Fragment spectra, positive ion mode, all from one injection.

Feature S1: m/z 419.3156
++++ above 60% of base peak: 71.0862 [C5H11+] / 149.0234 [C8H5O3+] | +++ 25-60%: 57.0706 [C4H9+] / 85.1017 [C6H13+]
ID: C26H43O4+; most likely C26H42O4 as [M+H]+. No structure assigned. Estimated probability 0.98. Elutes at 0.2 min.
Chance of each structure for C26H42O4 [M+H]+: Diisononyl phthalate, CC(C)CCCCCCOC(=O)c1ccccc1C(=O)OCCCCCCC(C)C (30%); Bis(3,5,5-trimethylhexyl) phthalate, CC(CCOC(=O)c1ccccc1C(=O)OCCC(C)CC(C)(C)C)CC(C)(C)C (5%); bis(2,4-dimethylheptyl) benzene-1,2-dicarboxylate, CCCC(C)CC(C)COC(=O)c1ccccc1C(=O)OCC(C)CC(C)CCC (3%); something else (62%)

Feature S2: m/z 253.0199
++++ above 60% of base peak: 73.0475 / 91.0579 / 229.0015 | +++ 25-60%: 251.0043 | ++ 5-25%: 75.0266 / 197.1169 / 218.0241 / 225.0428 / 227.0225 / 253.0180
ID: Probably not a sample metabolite as such: iron adduct ion, FeC7H17O4S+. Estimated probability 0.92. Elutes at 0.1 min.

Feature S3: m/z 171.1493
++++ above 60% of base peak: 72.0450 [C3H6NO+ loss of C6H13N] / 89.0715 [C3H9N2O+ loss of C6H10] / 171.1494 [precursor] | ++ 5-25%: 55.0550 [C4H7+] / 83.0861 [C6H11+ loss of C3H8N2O] | + below 5%: 111.0443
ID: C9H19N2O+; most likely C9H18N2O as [M+H]+. No structure assigned. Estimated probability 0.90. Elutes at 0.7 min.
Chance of each structure for C9H18N2O [M+H]+: 3-Cyclohexyl-1,1-dimethylurea, CN(C)C(=O)NC1CCCCC1 (14%); something else (86%)

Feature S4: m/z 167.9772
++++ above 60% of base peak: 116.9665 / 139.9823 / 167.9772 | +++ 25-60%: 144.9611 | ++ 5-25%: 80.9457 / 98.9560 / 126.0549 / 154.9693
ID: Reads as inorganic or metal-containing ion. Estimated probability 0.80. Elutes at 0.3 min.

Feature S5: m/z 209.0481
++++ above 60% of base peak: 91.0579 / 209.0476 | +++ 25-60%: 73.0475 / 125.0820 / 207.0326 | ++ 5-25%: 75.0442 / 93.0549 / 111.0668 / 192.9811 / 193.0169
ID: Reads as metal adduct ion. Estimated probability 0.97. Elutes at 0.1 min.

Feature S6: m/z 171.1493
++++ above 60% of base peak: 72.0451 [C3H6NO+ loss of C6H13N] / 89.0715 [C3H9N2O+ loss of C6H10] / 171.1494 [precursor] | +++ 25-60%: 83.0861 [C6H11+ loss of C3H8N2O] | ++ 5-25%: 55.0549 [C4H7+] / 148.9773 | + below 5%: 111.0446
ID: C9H19N2O+; most likely C9H18N2O as [M+H]+. No structure assigned. Estimated probability 0.89. Elutes at 0.4 min.
Chance of each structure for C9H18N2O [M+H]+: 3-Cyclohexyl-1,1-dimethylurea, CN(C)C(=O)NC1CCCCC1 (14%); something else (86%)

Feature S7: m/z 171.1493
++++ above 60% of base peak: 72.0450 [C3H6NO+ loss of C6H13N] / 89.0714 [C3H9N2O+ loss of C6H10] / 171.1494 [precursor] | +++ 25-60%: 83.0861 [C6H11+ loss of C3H8N2O] | ++ 5-25%: 55.0550 [C4H7+] / 111.0444 / 148.9771 | + below 5%: 69.0705 [C5H9+] / 116.9664
ID: C9H19N2O+; most likely C9H18N2O as [M+H]+. No structure assigned. Estimated probability 0.88. Elutes at 0.3 min.
Chance of each structure for C9H18N2O [M+H]+: 3-Cyclohexyl-1,1-dimethylurea, CN(C)C(=O)NC1CCCCC1 (14%); something else (86%)

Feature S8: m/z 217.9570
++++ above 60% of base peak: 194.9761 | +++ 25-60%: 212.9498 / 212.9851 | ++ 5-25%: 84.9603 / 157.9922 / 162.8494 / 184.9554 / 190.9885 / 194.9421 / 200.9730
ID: Reads as inorganic or metal-containing ion. Estimated probability 0.80. Elutes at 0.5 min.

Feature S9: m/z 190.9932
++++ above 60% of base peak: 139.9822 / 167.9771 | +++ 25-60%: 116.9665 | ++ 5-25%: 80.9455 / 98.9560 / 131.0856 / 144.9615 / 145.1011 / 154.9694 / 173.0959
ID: Reads as inorganic or metal-containing ion. Estimated probability 0.80. Elutes at 0.4 min.

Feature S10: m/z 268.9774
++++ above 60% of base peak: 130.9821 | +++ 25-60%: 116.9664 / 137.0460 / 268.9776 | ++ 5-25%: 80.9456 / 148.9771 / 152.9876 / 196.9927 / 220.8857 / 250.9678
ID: Reads as inorganic or metal-containing ion. Estimated probability 0.80. Elutes at 0.9 min.

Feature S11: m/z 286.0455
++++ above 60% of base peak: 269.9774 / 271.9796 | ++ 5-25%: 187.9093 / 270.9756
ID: Reads as inorganic or metal-containing ion. A better scan would help confirm this. Estimated probability 0.78. Elutes at 0.2 min.

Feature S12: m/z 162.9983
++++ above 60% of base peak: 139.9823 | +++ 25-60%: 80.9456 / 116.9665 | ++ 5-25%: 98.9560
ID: Reads as inorganic or metal-containing ion. Estimated probability 0.80. Elutes at 0.4 min.

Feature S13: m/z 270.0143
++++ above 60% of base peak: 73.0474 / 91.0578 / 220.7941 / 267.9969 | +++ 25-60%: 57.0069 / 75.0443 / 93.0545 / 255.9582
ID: Reads as siloxane background ion. A better scan would help confirm this. Estimated probability 0.93. Elutes at 0.2 min.

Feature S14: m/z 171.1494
++++ above 60% of base peak: 72.0450 [C3H6NO+ loss of C6H13N] / 89.0715 [C3H9N2O+ loss of C6H10] / 171.1494 [precursor] | +++ 25-60%: 83.0861 [C6H11+ loss of C3H8N2O] | ++ 5-25%: 55.0549 [C4H7+] / 97.0288 / 115.0393 / 125.0236 / 148.9773 | + below 5%: 111.0442
ID: C9H19N2O+; most likely C9H18N2O as [M+H]+. No structure assigned. Estimated probability 0.88. Elutes at 0.9 min.
Chance of each structure for C9H18N2O [M+H]+: 3-Cyclohexyl-1,1-dimethylurea, CN(C)C(=O)NC1CCCCC1 (14%); something else (86%)

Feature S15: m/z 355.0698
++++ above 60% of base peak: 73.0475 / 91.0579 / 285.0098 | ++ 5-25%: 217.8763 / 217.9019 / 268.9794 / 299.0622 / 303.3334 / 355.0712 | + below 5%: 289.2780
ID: Reads as siloxane background ion. Estimated probability 0.95. Elutes at 0.2 min.

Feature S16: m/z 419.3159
++++ above 60% of base peak: 71.0863 [C5H11+] / 149.0233 [C8H5O3+] | +++ 25-60%: 57.0707 [C4H9+] / 85.1017 [C6H13+] | ++ 5-25%: 223.9787
ID: C26H43O4+; most likely C26H42O4 as [M+H]+. No structure assigned. Estimated probability 0.98. Elutes at 0.3 min.
Chance of each structure for C26H42O4 [M+H]+: Diisononyl phthalate, CC(C)CCCCCCOC(=O)c1ccccc1C(=O)OCCCCCCC(C)C (30%); Bis(3,5,5-trimethylhexyl) phthalate, CC(CCOC(=O)c1ccccc1C(=O)OCCC(C)CC(C)(C)C)CC(C)(C)C (5%); bis(2,4-dimethylheptyl) benzene-1,2-dicarboxylate, CCCC(C)CC(C)COC(=O)c1ccccc1C(=O)OCC(C)CC(C)CCC (3%); something else (62%)

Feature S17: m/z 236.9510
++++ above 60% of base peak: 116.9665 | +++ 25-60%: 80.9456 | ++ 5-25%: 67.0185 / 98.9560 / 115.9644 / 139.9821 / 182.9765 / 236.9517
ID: Reads as inorganic or metal-containing ion. Estimated probability 0.80. Elutes at 1.0 min.

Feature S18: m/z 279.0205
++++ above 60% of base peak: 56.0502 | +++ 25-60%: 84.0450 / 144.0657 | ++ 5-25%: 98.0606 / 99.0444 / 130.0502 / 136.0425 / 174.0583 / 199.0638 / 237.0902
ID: Tentative composition C6H15O8S2+. A better scan would help confirm this. Some main peaks are unassigned, so the spectrum may be mixed. Elutes at 0.8 min.

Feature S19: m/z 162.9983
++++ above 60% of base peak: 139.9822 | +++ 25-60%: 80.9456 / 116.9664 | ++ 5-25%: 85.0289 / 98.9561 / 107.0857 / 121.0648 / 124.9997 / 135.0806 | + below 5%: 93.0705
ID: Reads as inorganic or metal-containing ion. A better scan would help confirm this. Estimated probability 0.78. Elutes at 0.9 min.

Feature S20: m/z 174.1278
++++ above 60% of base peak: 174.1279 [precursor] | +++ 25-60%: 132.0808 [C9H10N+ loss of C3H6] | ++ 5-25%: 75.0265 / 88.0222 / 93.0373 / 118.0655 [C8H8N+ loss of C4H8] / 145.0894 [C10H11N+•] / 159.1040 [C11H13N+•] / 167.0555 | + below 5%: 71.0606
ID: Tentatively 2,2,4-Trimethyl-1,2-dihydroquinoline, CC1=CC(C)(C)Nc2ccccc21 or a related isomer (C12H15N, [M+H]+). Estimated probability 0.60. Elutes at 0.3 min.
Chance of each structure for C12H15N [M+H]+: 2,2,4-Trimethyl-1,2-dihydroquinoline, CC1=CC(C)(C)Nc2ccccc21 (48%); something else (52%)

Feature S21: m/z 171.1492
++++ above 60% of base peak: 72.0450 [C3H6NO+ loss of C6H13N] / 89.0714 [C3H9N2O+ loss of C6H10] / 171.1493 [precursor] | +++ 25-60%: 83.0861 [C6H11+ loss of C3H8N2O] | ++ 5-25%: 55.0549 [C4H7+]
ID: C9H19N2O+; most likely C9H18N2O as [M+H]+. No structure assigned. Estimated probability 0.90. Elutes at 0.3 min.
Chance of each structure for C9H18N2O [M+H]+: 3-Cyclohexyl-1,1-dimethylurea, CN(C)C(=O)NC1CCCCC1 (14%); something else (86%)

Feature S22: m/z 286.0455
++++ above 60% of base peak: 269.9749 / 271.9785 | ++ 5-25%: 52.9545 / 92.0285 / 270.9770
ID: Reads as inorganic or metal-containing ion. A better scan would help confirm this. Estimated probability 0.78. Elutes at 0.3 min.

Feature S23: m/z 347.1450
++++ above 60% of base peak: 347.1449 [precursor] | +++ 25-60%: 303.1190 [C12H19N2O7+ loss of C2H4O] | ++ 5-25%: 74.0973 [C4H12N+] / 85.9320 / 186.0998 / 200.1156 / 208.9592 / 216.7586 / 224.2589 / 227.1029 [C10H15N2O4+]
ID: [M+H]+ of C14H22N2O8; best candidate, uncertain: Porphyra-334, COC1=C(NC(C(=O)O)C(C)O)CC(O)(CO)CC1=NCC(=O)O. Estimated probability 0.51. Elutes at 0.9 min.
Chance of each structure for C14H22N2O8 [M+H]+: Porphyra-334, COC1=C(NC(C(=O)O)C(C)O)CC(O)(CO)CC1=NCC(=O)O (51%); Mytilin B, COC1=C(NCC(=O)O)CC(O)(CO)CC1=NC(C(=O)O)C(C)O (17%); something else (32%)

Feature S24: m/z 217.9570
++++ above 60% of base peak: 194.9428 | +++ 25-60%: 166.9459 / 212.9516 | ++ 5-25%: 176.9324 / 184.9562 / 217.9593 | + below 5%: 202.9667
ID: Reads as inorganic or metal-containing ion. Estimated probability 0.80. Elutes at 0.3 min.

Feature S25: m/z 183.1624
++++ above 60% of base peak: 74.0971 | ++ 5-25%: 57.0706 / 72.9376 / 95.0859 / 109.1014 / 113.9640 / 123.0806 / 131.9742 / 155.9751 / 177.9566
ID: By mass alone: 109.1014 C8H13+, 74.0971 C4H12N+. Formula: undetermined. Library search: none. Elutes at 0.4 min.

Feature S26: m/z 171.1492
++++ above 60% of base peak: 72.0450 [C3H6NO+ loss of C6H13N] / 89.0714 [C3H9N2O+ loss of C6H10] / 171.1493 [precursor] | +++ 25-60%: 83.0861 [C6H11+ loss of C3H8N2O] | ++ 5-25%: 55.0549 [C4H7+] | + below 5%: 91.0578
ID: C9H19N2O+; most likely C9H18N2O as [M+H]+. No structure assigned. Estimated probability 0.90. Elutes at 0.2 min.
Chance of each structure for C9H18N2O [M+H]+: 3-Cyclohexyl-1,1-dimethylurea, CN(C)C(=O)NC1CCCCC1 (14%); something else (86%)

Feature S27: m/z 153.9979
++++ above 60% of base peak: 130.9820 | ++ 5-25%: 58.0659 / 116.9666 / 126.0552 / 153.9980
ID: Reads as inorganic or metal-containing ion. Estimated probability 0.80. Elutes at 0.8 min.

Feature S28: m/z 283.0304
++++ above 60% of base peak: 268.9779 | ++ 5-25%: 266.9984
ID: Reads as inorganic or metal-containing ion. Estimated probability 0.80. Elutes at 0.1 min.

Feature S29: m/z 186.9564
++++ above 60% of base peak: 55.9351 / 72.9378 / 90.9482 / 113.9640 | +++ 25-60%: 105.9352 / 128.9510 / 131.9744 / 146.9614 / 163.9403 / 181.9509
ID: Reads as inorganic or metal-containing ion. Estimated probability 0.80. Elutes at 0.5 min.

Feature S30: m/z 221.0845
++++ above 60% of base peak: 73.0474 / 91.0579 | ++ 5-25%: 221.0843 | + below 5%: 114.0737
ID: Reads as metal adduct ion. Estimated probability 0.97. Elutes at 0.2 min.

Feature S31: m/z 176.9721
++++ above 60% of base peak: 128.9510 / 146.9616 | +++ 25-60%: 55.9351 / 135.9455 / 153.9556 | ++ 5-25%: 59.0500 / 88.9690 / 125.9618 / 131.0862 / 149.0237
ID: Reads as inorganic or metal-containing ion. Estimated probability 0.80. Elutes at 0.5 min.

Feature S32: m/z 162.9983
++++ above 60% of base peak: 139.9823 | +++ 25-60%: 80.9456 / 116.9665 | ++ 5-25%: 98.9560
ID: Reads as inorganic or metal-containing ion. Estimated probability 0.80. Elutes at 0.5 min.

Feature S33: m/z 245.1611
++++ above 60% of base peak: 74.0971 [C4H12N+] | +++ 25-60%: 245.1611 [precursor] | ++ 5-25%: 57.0705 [C4H9+] / 70.0656 [C4H8N+] / 97.0078 / 115.0867 [C5H11N2O+] / 116.0709 [C5H10NO2+] / 158.0811 [C7H12NO3+ loss of C3H9N3] / 203.1503 [C8H19N4O2+ loss of C2H2O] | + below 5%: 112.0756 [C6H10NO+]
ID: C10H21N4O3+; most likely C10H20N4O3 as [M+H]+. No structure assigned. A better scan would help confirm this. Estimated probability 0.88. Elutes at 0.9 min.
Chance of each structure for C10H20N4O3 [M+H]+: CC(=O)NC(CCCNC(=N)N(C)C)C(=O)O (in silico) (8%); CN=C(NC)NCCCC(NC(C)=O)C(=O)O (in silico) (3%); something else (89%)

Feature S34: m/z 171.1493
++++ above 60% of base peak: 72.0451 [C3H6NO+ loss of C6H13N] / 89.0715 [C3H9N2O+ loss of C6H10] / 171.1493 [precursor] | +++ 25-60%: 83.0861 [C6H11+ loss of C3H8N2O] | ++ 5-25%: 55.0550 [C4H7+] / 100.0762 [C5H10NO+ loss of C4H9N]
ID: C9H19N2O+; most likely C9H18N2O as [M+H]+. No structure assigned. Estimated probability 0.89. Elutes at 0.6 min.
Chance of each structure for C9H18N2O [M+H]+: 3-Cyclohexyl-1,1-dimethylurea, CN(C)C(=O)NC1CCCCC1 (14%); something else (86%)

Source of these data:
Source given for the study: environmental samples
Mass spectrometer: Q Exactive HF
Preparation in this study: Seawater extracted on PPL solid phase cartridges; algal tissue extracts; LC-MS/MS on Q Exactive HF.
Material: algal tissue extract
Setting: kelp forest site 1
Project: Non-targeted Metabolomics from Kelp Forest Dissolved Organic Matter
